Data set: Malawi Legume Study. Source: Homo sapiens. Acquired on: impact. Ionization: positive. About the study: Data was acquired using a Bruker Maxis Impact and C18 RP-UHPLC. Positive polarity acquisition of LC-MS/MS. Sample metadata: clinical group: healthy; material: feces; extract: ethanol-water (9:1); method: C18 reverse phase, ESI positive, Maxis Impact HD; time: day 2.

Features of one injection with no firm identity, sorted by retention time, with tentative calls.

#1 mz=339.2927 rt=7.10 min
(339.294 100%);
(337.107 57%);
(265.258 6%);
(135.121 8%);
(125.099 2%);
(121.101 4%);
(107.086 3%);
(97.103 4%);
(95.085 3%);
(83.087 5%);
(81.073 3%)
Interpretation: Fragments with one fitting formula: 107.086 C8H11+, 83.087 C6H11+. No formula scored well. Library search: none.

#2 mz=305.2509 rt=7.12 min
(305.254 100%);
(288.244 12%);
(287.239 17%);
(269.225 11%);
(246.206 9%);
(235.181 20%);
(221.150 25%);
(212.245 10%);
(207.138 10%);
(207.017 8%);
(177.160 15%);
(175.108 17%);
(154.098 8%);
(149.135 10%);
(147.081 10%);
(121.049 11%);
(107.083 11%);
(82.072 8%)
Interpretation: Losses from the precursor: H2O to 287.239. No formula scored well. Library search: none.

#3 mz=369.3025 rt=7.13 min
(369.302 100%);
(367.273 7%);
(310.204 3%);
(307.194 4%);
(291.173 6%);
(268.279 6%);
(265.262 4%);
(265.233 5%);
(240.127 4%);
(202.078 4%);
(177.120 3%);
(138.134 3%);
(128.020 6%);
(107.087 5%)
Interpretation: Tentative composition C22H41O4+. A better scan would help confirm this.

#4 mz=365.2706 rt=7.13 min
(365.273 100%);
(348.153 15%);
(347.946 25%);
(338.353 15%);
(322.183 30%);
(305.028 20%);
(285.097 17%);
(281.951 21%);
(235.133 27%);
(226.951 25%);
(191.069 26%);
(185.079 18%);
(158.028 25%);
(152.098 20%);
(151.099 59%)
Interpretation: Tentative composition C22H37O4+. A better scan would help confirm this.

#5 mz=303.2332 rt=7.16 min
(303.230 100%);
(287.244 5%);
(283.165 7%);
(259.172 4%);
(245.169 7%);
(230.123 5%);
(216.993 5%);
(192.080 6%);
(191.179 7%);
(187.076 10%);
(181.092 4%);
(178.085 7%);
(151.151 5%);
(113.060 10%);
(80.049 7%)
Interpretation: Tentative composition C20H31O2+. A better scan would help confirm this.

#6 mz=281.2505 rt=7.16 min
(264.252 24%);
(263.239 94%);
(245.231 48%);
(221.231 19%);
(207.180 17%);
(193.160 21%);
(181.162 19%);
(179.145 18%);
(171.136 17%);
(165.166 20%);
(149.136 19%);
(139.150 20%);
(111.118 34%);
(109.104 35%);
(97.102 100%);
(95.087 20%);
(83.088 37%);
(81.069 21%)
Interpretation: Losses from the precursor: H2O to 263.239, 2 H2O to 245.231, C2H4O2 to 221.231. Fragments with one fitting formula: 97.102 C7H13+. No formula scored well. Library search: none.

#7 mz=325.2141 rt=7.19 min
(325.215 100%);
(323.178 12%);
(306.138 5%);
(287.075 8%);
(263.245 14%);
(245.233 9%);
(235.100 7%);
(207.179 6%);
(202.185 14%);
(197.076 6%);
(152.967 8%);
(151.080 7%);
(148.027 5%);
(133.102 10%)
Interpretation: Tentative composition C20H30NaO2+. This ion alone may not settle the call.

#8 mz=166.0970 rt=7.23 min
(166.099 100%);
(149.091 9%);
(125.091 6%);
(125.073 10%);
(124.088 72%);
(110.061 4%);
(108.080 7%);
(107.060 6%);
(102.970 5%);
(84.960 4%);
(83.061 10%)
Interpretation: Fragments with one fitting formula: 110.061 C6H8NO+, 83.061 C4H7N2+. Candidate ion formulas, none certain: C8H12N3O+ 0.19. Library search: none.
